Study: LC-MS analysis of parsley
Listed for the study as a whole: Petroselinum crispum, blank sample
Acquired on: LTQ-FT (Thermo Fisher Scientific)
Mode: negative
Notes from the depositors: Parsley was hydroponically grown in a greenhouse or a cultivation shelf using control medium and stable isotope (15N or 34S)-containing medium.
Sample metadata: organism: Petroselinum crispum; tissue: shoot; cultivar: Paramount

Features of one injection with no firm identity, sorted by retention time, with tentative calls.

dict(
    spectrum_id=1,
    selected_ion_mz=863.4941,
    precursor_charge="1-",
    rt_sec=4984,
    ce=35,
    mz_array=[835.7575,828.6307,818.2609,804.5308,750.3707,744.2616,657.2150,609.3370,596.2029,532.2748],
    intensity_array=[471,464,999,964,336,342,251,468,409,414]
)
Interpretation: Best ion formula, uncertain: C50H71O12-. Another ion of the same compound would help confirm this. Much of the strong signal is not assigned to this ion.

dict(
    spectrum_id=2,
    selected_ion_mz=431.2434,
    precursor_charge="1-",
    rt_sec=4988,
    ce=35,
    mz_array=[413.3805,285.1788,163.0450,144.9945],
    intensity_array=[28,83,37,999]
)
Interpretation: Best ion formula, uncertain: C25H35O6-. Another ion of the same compound would help confirm this. Much of the strong signal is not assigned to this ion.

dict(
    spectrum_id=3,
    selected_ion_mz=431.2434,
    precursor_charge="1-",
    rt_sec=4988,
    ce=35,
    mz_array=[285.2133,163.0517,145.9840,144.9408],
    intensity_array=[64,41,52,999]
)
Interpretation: Best ion formula, uncertain: C25H35O6-. Another ion of the same compound would help confirm this. Much of the strong signal is not assigned to this ion.
